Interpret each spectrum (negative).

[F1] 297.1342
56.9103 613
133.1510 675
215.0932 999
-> Best ion formula, uncertain: C15H21O6-. A better scan would help confirm this. The spectrum may be mixed. RT 846 s. Energy setting: 30.

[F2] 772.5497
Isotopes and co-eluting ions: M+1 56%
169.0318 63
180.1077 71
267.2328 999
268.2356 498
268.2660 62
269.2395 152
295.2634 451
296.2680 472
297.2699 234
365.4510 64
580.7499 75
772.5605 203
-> Probably PE O-36:3, C41H78NO7P, as [M+HCOO]-. This ion alone may not settle the call. RT 845 s. Energy setting: 30.

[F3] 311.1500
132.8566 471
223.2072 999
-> Best ion formula, uncertain: C16H23O6-. This ion alone may not settle the call. The spectrum may be mixed. RT 844 s. Energy setting: 30.

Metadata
Species: Caenorhabditis elegans
Mass spectrometer: Thermo Orbitrap ID-X Tribrid
This injection: time: day 1 adult; material: whole worms (day 1 adults); genotype: osm-8(dr170) mutant; method: negative mode lipidomics, C18; medium: NGM plates with OP50, 51 mM NaCl; chromatography: Reversed phase; Thermo Accucore Vanquish C18+ UHPLC (100 x 2.1mm, 1.5um)
Study: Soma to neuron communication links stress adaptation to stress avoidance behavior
